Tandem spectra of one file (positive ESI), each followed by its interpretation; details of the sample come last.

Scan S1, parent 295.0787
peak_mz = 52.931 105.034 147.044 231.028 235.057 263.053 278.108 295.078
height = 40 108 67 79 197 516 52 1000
label = - [C7H5O+ loss of C5H11NaO6] [C9H7O2+ loss of C3H9NaO5] - [C10H12NaO5+ loss of C2H4O2] [C11H12NaO6+ loss of CH4O] - [precursor]
ID: Best ion formula, uncertain: C12H16NaO7+. Confidence 0.73. RT 1.7 min.

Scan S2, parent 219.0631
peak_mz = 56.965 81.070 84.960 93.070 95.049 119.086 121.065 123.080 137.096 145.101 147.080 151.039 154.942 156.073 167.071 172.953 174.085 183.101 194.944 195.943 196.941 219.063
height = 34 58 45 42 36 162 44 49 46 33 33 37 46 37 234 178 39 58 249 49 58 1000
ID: Composition C10H12NaO4+; not identified further. This ion alone may not settle the call. RT 1.8 min.

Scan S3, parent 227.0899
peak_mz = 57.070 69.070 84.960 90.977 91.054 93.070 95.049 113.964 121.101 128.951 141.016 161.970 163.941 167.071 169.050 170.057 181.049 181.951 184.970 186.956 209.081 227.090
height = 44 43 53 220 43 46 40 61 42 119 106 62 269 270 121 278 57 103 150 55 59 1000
label = [C4H9+ loss of C7H6O5] [C5H9+ loss of C6H6O5] - - [C7H7+ loss of C4H8O5] [C7H9+ loss of C4H6O5] [C6H7O+ loss of C5H8O4] - [C9H13+ loss of C2H2O5] - - - - [C9H11O3+ loss of C2H4O2] [C8H9O4+ loss of C3H6O] [C8H10O4+•] [C9H9O4+ loss of C2H6O] - - - [C11H13O4+ loss of H2O] [precursor]
ID: C11H15O5+; most likely C11H14O5 as [M+H]+. No structure assigned. This scan alone may not settle the call. Confidence 0.73. RT 1.8 min.
Ranked candidates for C11H14O5 [M+H]+: Sarracenin, COC(=O)C1=COC2OC3CC1C2C(C)O3 (0.06); COC(=O)C1=COC2OCC3C(O)CC1C23 (0.06); COC(=O)C1=COC2OC3OC(C)CC2C13 (0.04); COC(=O)C1=COC(C)C2COC(=O)CC12 (0.03); something else (0.81)

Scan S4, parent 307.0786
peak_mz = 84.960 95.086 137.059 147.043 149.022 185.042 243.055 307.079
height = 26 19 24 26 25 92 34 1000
label = - [C7H11+] [C8H9O2+ loss of C5H7NaO5] [C9H7O2+ loss of C4H9NaO5] [C8H5O3+ loss of C5H11NaO4] [C6H10NaO5+ loss of C7H6O2] - [precursor]
ID: C13H16NaO7+; most likely C13H16O7 as [M+Na]+. No structure assigned. Confidence 0.85. RT 1.8 min.
Ranked candidates for C13H16O7 [M+Na]+: [(2S,3R,5S,6R)-2,3,4,5,6-pentahydroxycyclohexyl] benzoate, O=C(OC1C(O)C(O)C(O)C(O)C1O)c1ccccc1 (0.18); Helicid, O=Cc1ccc(OC2OC(CO)C(O)C(O)C2O)cc1 (0.16); Benzoyl-beta-D-glucoside, O=C(OC1OC(CO)C(O)C(O)C1O)c1ccccc1 (0.08); something else (0.58)

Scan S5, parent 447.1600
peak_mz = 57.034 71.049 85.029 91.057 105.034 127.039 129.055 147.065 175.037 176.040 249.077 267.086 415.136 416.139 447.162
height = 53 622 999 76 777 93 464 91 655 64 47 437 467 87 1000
label = [C3H5O+] [C4H7O+] [C4H5O2+] - [C7H5O+] [C6H7O3+] [C6H9O3+] [C6H11O4+] [C8H8NaO3+] - [C13H13O5+ loss of C8H15NaO4] - [C20H24NaO8+ loss of CH4O] - [precursor]
ID: Best ion formula, uncertain: C21H28NaO9+. Confidence 0.66. RT 1.8 min.

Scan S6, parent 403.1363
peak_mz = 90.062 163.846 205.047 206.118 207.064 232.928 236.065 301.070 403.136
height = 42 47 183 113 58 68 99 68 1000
label = - - [C9H10NaO4+ loss of C10H14O4] - [C9H12NaO4+ loss of C10H12O4] - [C10H13NaO5+•] - [precursor]
ID: C19H24NaO8+; most likely C19H24O8 as [M+Na]+. No structure assigned. Confidence 0.73. RT 1.8 min.

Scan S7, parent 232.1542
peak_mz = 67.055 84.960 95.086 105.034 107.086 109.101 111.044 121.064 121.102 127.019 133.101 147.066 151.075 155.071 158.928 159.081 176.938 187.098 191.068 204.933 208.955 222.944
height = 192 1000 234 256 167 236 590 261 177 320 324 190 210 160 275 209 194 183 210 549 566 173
label = [C5H7+ loss of C6H15NO4] - [C7H11+ loss of C4H11NO4] [C7H5O+ loss of C4H17NO3] [C8H11+ loss of C3H11NO4] [C8H13+ loss of C3H9NO4] [C6H7O2+ loss of C5H15NO2] [C8H9O+ loss of C3H13NO3] [C9H13+ loss of C2H9NO4] - [C10H13+ loss of CH9NO4] [C6H11O4+ loss of C5H11N] [C9H11O2+ loss of C2H11NO2] [C8H11O3+ loss of C3H11NO] - - - [C9H15O4+ loss of C2H7N] - - - -
ID: Best ion formula, uncertain: C11H22NO4+. Confidence 0.80. RT 1.8 min.

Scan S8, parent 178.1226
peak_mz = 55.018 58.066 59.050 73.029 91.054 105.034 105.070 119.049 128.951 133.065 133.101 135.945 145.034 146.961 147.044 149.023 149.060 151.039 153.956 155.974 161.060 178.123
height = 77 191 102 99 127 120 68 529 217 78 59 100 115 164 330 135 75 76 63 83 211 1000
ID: C11H16NO+; most likely C11H15NO as [M+H]+. No structure assigned. RT 1.8 min.

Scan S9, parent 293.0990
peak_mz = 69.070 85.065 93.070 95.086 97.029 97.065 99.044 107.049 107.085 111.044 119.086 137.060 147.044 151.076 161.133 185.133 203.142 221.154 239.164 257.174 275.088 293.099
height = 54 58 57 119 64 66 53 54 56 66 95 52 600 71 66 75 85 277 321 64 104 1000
label = [C5H9+] [C5H9O+] [C7H9+] [C7H11+ loss of C6H7NaO6] [C5H5O2+ loss of C8H13NaO4] [C6H9O+ loss of C7H9NaO5] [C5H7O2+ loss of C8H11NaO4] [C7H7O+ loss of C6H11NaO5] [C8H11+ loss of C5H7NaO6] [C6H7O2+ loss of C7H11NaO4] [C9H11+ loss of C4H7NaO6] [C8H9O2+ loss of C5H9NaO4] [C9H7O2+ loss of C4H11NaO4] [C9H11O2+ loss of C4H7NaO4] - - - - - - [C13H16NaO5+ loss of H2O] [precursor]
ID: Best ion formula, uncertain: C13H18NaO6+. Confidence 0.69. RT 1.8 min.

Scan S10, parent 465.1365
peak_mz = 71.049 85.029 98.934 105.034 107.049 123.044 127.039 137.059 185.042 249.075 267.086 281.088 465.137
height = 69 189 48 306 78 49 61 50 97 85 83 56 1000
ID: By mass alone: 85.029 C4H5O2+. Tentative formulas, best first: C20H26NaO11+ (score 0.50, explains 94%); C18H29N2O8S2+ (score 0.10, explains 94%). RT 1.8 min.

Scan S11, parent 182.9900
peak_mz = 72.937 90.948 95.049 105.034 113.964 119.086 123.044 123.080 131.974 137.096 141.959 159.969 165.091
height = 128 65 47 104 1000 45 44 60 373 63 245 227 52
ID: Reads as inorganic or metal-containing ion. This scan alone may not settle the call. Confidence 0.78. RT 1.8 min.

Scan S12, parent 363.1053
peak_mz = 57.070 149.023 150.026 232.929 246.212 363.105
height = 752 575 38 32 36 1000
label = [C4H9+] [C8H5O3+] - - - [precursor]
ID: Best ion formula, uncertain: C16H20NaO8+. This ion alone may not settle the call. Confidence 0.59. RT 1.8 min.

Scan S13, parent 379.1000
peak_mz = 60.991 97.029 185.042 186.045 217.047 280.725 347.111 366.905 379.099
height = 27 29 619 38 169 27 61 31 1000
label = [CHO3+] [C5H5O2+] [C6H10NaO5+ loss of C10H10O4] - [C10H10NaO4+ loss of C6H10O5] - - - [precursor]
ID: C16H20NaO9+; most likely C16H20O9 as [M+Na]+. No structure assigned. Confidence 0.84. RT 1.9 min.
Ranked candidates for C16H20O9 [M+Na]+: Feruloyl Hexoside, COc1cc(C=CC(=O)OC2OC(CO)C(O)C(O)C2O)ccc1O (0.07); COc1cc(C=CC(=O)O)ccc1OC1OC(CO)C(O)C(O)C1O (0.07); C=CC1C=C2CC(OC3OC(CO)C(O)C(O)C3O)OC=C2C(=O)O1 (0.03); something else (0.83)

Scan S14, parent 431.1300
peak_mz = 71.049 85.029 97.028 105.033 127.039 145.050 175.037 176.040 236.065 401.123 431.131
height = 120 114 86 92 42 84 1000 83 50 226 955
label = [C4H7O+] [C4H5O2+] [C5H5O2+] [C7H5O+] [C6H7O3+] [C6H9O4+] [C8H8NaO3+] - - [C19H22NaO8+ loss of CH2O] [precursor]
ID: C20H24NaO9+; most likely C20H24O9 as [M+Na]+. No structure assigned. Confidence 0.85. RT 1.9 min.
Ranked candidates for C20H24O9 [M+Na]+: COc1cc(C(=O)C(CO)Oc2ccc(C(O)C(O)CO)cc2OC)ccc1O (in silico) (0.15); something else (0.85)

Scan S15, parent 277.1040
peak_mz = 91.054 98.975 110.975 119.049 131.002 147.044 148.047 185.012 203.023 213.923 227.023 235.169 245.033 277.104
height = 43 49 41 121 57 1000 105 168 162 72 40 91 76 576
label = [C7H7+ loss of C6H11NaO5] - - [C8H7O+ loss of C5H11NaO4] - [C9H7O2+ loss of C4H11NaO3] - - - - - - - [precursor]
ID: Best ion formula, uncertain: C13H18NaO5+. Confidence 0.53. RT 1.9 min.

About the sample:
Acquired on: Q Exactive
Run type: medium control
Material: bedding
Study: ONR RatStudy
